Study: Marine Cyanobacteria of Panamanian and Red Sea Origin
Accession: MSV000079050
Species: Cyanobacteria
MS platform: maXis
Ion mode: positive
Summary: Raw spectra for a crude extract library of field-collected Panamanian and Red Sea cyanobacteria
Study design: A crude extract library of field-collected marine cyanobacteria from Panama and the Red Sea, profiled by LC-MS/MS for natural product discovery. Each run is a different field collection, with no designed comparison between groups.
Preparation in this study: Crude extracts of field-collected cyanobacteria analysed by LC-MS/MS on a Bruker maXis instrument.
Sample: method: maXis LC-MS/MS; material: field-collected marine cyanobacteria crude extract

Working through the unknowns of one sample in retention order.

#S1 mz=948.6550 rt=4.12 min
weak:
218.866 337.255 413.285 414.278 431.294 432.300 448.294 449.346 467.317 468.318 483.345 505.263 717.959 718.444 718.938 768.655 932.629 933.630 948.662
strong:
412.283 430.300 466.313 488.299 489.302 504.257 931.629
Best ion formula, uncertain: C52H90N3O12+. This ion alone may not settle the call. Confidence 0.51.
Peaks: 931.629 = C52H87N2O12+ (loss of NH3) | 932.629 = C51H86N3O12+ (loss of CH4) | 948.662 = precursor

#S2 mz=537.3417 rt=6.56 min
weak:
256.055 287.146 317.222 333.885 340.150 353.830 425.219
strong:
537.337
Best ion formula, uncertain: C28H50NaO8+. A better scan would help confirm this. Confidence 0.69.
Peaks: 425.219 = C20H34NaO8+ | 537.337 = precursor

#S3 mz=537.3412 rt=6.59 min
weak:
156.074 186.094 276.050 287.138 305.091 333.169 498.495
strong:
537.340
Best ion formula, uncertain: C28H50NaO8+. A better scan would help confirm this.

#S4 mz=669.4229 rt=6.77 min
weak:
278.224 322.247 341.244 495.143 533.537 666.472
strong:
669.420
Composition C34H62NaO11+; not identified further. This ion alone may not settle the call.

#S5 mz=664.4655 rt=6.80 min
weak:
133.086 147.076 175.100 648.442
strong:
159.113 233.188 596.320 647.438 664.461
Best ion formula, uncertain: C34H66NO11+. Confidence 0.63.
Peaks: 133.086 = C6H13O3+ | 233.188 = C16H25O+ | 647.438 = C34H63O11+ (loss of NH3) | 664.461 = precursor

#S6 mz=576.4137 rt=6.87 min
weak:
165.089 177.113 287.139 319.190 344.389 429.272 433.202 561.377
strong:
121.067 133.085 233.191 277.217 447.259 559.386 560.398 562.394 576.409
Likely Anapoe-X-114, CC(C)(C)CC(C)(C)c1ccc(OCCOCCOCCOCCOCCOCCOCCOCCO)cc1 (C30H54O9, [M+NH4]+). Class: Benzene and substituted derivatives. A better scan would help confirm this. Confidence 0.70.
Ranked candidates for C30H54O9 [M+NH4]+: Anapoe-X-114, CC(C)(C)CC(C)(C)c1ccc(OCCOCCOCCOCCOCCOCCOCCOCCO)cc1 (70%) | CCCCCCCCc1ccc(OCCOCCOCCOCCOCCOCCOCCOCCO)cc1 (3%) | none of these (27%)
Peaks: 133.085 = C6H13O3+ (*CCOCCOCCO) | 177.113 = C8H17O4+ (*CCOCCOCCOCCO) | 233.191 = C16H25O+ (*CCOc1ccc(C(C)(C)CC(C)(C)C)cc1) | 277.217 = C18H29O2+ (*CCOCCOc1ccc(C(C)(C)CC(C)(C)C)cc1) | 447.259 = C22H39O9+ (*c1ccc(OCCOCCOCCOCCOCCOCCOCCOCCO)cc1) | 559.386 = C30H55O9+ (loss of NH3) | 562.394 = C29H56NO9+ (loss of CH2) | 576.409 = precursor

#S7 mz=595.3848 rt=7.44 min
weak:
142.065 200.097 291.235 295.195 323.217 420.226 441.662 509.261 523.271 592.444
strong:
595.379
Best ion formula, uncertain: C31H56NaO9+. This ion alone may not settle the call.

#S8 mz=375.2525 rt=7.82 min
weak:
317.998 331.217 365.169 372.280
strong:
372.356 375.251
Best ion formula, uncertain: C21H36NaO4+. This ion alone may not settle the call.

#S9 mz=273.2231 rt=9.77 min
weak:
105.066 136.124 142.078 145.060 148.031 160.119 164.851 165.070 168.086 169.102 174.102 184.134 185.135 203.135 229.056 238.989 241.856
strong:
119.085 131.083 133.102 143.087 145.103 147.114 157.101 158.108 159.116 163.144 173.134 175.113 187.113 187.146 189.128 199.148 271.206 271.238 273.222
Best ion formula, uncertain: C19H29O+.

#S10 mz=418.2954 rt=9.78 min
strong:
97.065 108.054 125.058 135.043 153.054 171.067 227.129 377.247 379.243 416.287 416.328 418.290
Best ion formula, uncertain: C25H40NO4+. Confidence 0.65.
Peaks: 97.065 = C6H9O+ | 125.058 = C7H9O2+ | 135.043 = C8H7O2+ | 153.054 = C8H9O3+ | 171.067 = C8H11O4+ | 227.129 = C12H19O4+

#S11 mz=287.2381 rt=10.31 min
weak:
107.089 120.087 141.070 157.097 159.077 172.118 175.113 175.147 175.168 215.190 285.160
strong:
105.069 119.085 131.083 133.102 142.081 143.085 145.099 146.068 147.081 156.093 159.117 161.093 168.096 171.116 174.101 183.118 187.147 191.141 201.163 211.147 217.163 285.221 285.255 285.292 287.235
Composition C20H31O+; not identified further.

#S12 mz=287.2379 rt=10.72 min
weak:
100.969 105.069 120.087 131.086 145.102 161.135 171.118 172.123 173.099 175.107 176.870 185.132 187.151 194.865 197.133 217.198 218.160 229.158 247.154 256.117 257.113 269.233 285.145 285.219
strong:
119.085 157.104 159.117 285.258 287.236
Best ion formula, uncertain: C20H31O+.

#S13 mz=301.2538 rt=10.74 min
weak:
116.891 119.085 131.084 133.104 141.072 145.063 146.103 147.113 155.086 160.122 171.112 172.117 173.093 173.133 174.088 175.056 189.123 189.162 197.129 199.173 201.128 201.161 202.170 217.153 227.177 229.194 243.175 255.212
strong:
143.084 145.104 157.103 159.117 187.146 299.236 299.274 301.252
Best ion formula, uncertain: C21H33O+.

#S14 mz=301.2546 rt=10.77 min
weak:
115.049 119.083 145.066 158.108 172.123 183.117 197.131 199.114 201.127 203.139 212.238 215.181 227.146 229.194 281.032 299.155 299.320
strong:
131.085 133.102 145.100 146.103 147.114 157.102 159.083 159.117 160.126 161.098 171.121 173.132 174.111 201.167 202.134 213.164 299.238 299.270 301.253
Best ion formula, uncertain: C21H33O+.

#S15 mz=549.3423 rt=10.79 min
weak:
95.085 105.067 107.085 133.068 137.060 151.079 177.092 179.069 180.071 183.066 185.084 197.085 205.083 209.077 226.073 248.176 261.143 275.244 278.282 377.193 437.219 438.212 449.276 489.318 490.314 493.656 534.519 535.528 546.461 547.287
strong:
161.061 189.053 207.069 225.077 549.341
Best ion formula, uncertain: C29H50NaO8+. Confidence 0.63.
Peaks: 107.085 = C8H11+ | 137.060 = C8H9O2+ | 161.061 = C10H9O2+ | 177.092 = C11H13O2+ | 183.066 = C9H11O4+ | 205.083 = C10H14NaO3+ | 209.077 = C9H14NaO4+ | 225.077 = C11H13O5+ | 377.193 = C19H30NaO6+ | 437.219 = C21H34NaO8+ | 489.318 = C27H46NaO6+ (loss of C2H4O2) | 549.341 = precursor

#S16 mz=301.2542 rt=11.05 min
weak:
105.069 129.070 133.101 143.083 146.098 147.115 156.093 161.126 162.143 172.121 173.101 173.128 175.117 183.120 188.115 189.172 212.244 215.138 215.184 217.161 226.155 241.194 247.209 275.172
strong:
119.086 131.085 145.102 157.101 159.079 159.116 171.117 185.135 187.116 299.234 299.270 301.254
Best ion formula, uncertain: C21H33O+.
